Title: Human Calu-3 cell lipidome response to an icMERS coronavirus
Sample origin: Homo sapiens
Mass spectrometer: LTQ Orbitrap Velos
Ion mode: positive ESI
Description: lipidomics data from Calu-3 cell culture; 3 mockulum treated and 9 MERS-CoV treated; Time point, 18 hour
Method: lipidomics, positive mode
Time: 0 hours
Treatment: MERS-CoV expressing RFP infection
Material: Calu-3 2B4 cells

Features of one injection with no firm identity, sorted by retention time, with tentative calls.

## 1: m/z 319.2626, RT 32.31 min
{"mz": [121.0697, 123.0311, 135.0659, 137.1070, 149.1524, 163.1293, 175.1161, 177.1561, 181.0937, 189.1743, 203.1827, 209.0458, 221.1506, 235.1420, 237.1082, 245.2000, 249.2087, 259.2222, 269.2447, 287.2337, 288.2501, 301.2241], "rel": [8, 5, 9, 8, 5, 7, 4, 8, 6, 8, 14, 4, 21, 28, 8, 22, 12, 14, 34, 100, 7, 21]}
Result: The ion is C21H35O2+. This scan alone may not settle the call. Much of the strong signal is not assigned to this ion.

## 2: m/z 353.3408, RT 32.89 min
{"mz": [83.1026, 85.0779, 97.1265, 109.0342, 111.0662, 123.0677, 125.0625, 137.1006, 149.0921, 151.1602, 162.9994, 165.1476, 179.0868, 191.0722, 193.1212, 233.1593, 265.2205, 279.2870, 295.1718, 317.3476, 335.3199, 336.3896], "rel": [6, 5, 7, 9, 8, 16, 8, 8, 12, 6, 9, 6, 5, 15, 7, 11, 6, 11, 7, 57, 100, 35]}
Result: The ion is C23H45O2+. This scan alone may not settle the call. Much of the strong signal is not assigned to this ion.

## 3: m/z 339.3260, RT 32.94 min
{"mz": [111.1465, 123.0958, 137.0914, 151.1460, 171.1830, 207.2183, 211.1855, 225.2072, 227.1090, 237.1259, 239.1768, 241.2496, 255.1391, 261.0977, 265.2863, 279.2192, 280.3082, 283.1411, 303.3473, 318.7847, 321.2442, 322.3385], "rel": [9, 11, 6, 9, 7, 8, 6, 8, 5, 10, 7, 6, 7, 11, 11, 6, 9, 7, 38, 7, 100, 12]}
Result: Tentative composition C22H43O2+. This scan alone may not settle the call. Much of the strong signal is not assigned to this ion.

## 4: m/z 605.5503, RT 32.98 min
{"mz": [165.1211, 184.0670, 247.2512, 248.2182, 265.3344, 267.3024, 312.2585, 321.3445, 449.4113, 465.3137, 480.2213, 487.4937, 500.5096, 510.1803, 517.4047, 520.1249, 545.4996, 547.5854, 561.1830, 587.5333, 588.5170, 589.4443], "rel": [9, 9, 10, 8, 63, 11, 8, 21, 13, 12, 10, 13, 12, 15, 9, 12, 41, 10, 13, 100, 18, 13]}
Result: The ion is C39H73O4+. This scan alone may not settle the call.

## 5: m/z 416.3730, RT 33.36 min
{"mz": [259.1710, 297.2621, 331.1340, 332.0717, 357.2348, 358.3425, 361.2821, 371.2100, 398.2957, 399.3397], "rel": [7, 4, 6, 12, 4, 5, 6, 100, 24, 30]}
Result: Tentative composition C24H50NO4+. Much of the strong signal is not assigned to this ion.

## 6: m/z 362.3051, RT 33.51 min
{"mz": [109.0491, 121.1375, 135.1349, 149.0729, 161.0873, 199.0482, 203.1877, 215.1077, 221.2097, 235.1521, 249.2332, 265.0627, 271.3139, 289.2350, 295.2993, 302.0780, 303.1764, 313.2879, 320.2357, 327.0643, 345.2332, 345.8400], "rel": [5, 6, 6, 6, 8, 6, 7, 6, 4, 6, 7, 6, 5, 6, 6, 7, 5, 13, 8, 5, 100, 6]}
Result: Tentative composition C23H40NO2+. Much of the strong signal is not assigned to this ion.

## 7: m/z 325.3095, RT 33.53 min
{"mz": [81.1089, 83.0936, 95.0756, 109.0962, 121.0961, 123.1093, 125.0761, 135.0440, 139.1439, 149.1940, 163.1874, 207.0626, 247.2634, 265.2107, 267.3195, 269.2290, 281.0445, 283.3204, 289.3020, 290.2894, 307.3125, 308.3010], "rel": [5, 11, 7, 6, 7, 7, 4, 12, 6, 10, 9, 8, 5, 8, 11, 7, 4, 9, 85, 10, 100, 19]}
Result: The ion is C21H41O2+. This scan alone may not settle the call.

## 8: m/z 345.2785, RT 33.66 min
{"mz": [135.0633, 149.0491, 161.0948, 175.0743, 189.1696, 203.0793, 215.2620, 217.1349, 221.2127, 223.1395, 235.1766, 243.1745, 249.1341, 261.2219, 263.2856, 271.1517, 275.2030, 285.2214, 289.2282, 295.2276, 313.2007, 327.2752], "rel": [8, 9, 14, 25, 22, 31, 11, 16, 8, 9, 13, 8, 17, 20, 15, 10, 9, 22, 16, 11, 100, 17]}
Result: Assigned ions: 285.2214 C20H29O+, 261.2219 C18H29O+, 243.1745 C17H23O+, 175.0743 C11H11O2+. Tentative composition C23H37O2+.

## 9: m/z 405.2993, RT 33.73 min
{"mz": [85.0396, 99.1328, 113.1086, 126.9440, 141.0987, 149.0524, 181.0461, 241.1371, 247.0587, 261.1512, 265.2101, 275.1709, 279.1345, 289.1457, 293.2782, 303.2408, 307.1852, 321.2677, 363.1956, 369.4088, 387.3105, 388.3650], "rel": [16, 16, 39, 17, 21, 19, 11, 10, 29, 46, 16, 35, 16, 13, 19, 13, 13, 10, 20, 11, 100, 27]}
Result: Tentative composition C25H41O4+. This scan alone may not settle the call. Much of the strong signal is not assigned to this ion.

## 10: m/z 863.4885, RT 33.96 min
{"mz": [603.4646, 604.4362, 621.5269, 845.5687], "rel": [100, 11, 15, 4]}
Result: Tentative composition C48H72NaO12+. This scan alone may not settle the call.

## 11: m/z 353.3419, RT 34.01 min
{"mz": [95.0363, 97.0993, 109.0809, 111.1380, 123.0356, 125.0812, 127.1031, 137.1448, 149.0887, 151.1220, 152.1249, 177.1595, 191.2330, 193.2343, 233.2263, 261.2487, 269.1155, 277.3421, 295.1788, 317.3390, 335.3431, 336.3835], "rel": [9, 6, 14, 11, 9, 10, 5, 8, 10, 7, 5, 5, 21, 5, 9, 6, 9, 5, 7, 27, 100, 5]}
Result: The ion is C23H45O2+. This scan alone may not settle the call.

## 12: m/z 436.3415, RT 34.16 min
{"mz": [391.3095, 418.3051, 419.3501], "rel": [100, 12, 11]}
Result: Tentative composition C26H46NO4+. (p = 0.82).
Structure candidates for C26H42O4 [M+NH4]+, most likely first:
  Maxacalcitol, C=C1C(=CC=C2CCCC3(C)C2CCC3C(C)OCCC(C)(C)O)CC(O)CC1O (0.30)
  Diisononyl phthalate, CC(C)CCCCCCOC(=O)c1ccccc1C(=O)OCCCCCCC(C)C (0.05)
  CC(=O)OC1CCC2(C)C(CCC3C2CCC2(C)C(C(C)CCC(=O)O)CCC32)C1 (0.03)
  not listed (0.62)

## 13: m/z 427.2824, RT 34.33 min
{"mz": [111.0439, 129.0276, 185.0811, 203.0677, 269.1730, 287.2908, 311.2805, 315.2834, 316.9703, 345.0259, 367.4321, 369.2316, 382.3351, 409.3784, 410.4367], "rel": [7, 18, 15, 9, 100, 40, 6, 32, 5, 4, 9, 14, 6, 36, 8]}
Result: Tentative composition C25H40NaO4+. Another ion of the same compound would help confirm this.

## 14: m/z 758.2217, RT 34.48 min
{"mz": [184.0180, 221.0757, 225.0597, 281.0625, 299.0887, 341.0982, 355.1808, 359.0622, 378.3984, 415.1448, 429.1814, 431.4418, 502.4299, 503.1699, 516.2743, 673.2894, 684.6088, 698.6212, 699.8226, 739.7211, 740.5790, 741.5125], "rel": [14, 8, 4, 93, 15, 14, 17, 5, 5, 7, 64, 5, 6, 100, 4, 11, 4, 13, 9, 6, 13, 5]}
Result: Likely siloxane background ion. This scan alone may not settle the call. (p = 0.93)

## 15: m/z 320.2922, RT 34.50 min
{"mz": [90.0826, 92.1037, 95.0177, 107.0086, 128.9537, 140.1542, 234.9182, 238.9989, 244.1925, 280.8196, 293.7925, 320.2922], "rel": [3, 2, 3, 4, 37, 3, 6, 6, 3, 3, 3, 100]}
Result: Tentative composition C19H39NNaO+. Another ion of the same compound would help confirm this.

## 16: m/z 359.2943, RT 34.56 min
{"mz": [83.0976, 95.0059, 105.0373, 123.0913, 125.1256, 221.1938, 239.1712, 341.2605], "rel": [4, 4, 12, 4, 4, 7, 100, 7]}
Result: The ion is C24H39O2+. This scan alone may not settle the call. Much of the strong signal is not assigned to this ion.

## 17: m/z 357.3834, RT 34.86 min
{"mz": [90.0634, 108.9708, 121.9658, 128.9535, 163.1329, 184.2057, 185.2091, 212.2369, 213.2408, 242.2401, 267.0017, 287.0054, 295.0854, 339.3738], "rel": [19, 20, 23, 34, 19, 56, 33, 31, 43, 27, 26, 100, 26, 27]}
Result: Mass differences fit H2O to 339.3738.

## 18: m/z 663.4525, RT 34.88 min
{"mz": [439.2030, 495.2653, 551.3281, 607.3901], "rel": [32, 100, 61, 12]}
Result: Mass differences fit C4H8 to 607.3901. Main product ions: 551.3281 C34H48O4P+, 495.2653 C30H40O4P+, 439.2030 C26H32O4P+. [M+H]+ of C42H63O4P; probably Tris(2,4-di-tert-butylphenyl)phosphate, CC(C)(C)c1ccc(OP(=O)(Oc2ccc(C(C)(C)C)cc2C(C)(C)C)Oc2ccc(C(C)(C)C)cc2C(C)(C)C)c(C(C)(C)C)c1 or a near isomer. (p = 0.75).
Structure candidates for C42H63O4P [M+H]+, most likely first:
  Tris(2,4-di-tert-butylphenyl)phosphate, CC(C)(C)c1ccc(OP(=O)(Oc2ccc(C(C)(C)C)cc2C(C)(C)C)Oc2ccc(C(C)(C)C)cc2C(C)(C)C)c(C(C)(C)C)c1 (0.40)
  tris(3,5-ditert-butylphenyl) phosphate, CC(C)(C)c1cc(OP(=O)(Oc2cc(C(C)(C)C)cc(C(C)(C)C)c2)Oc2cc(C(C)(C)C)cc(C(C)(C)C)c2)cc(C(C)(C)C)c1 (0.04)
  not listed (0.56)

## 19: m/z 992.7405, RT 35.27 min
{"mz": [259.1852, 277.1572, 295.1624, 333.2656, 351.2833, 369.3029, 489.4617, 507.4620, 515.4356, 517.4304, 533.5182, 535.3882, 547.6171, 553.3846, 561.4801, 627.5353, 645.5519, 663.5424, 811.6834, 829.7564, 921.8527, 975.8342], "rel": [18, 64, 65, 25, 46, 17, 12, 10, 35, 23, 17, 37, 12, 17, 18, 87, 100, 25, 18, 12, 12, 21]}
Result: Tentative composition C57H102NO12+. This scan alone may not settle the call. (p = 0.69)

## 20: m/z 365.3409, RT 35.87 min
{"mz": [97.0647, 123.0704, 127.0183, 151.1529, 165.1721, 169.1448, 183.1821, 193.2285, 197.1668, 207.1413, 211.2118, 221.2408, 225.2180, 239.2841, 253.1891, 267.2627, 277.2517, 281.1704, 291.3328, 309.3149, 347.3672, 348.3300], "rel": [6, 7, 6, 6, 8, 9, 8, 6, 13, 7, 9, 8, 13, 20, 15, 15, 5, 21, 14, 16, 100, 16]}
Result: Low-mass fragments fit 97.0647 C6H9O+.

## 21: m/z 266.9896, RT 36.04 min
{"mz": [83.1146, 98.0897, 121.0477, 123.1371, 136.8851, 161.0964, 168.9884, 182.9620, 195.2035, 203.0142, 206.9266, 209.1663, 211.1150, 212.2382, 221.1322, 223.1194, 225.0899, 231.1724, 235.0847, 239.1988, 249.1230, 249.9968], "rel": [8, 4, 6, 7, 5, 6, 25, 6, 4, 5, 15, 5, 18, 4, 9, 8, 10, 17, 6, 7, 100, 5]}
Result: Likely inorganic or metal-containing ion. This scan alone may not settle the call. (p = 0.78)

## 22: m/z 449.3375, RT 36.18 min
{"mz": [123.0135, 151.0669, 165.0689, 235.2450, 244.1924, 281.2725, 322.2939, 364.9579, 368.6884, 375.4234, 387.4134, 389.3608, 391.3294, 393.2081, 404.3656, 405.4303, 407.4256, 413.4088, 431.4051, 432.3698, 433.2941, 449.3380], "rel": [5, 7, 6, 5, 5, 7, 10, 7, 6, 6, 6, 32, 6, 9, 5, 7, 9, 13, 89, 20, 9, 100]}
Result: Tentative composition C26H45N2O4+. This scan alone may not settle the call. Much of the strong signal is not assigned to this ion.
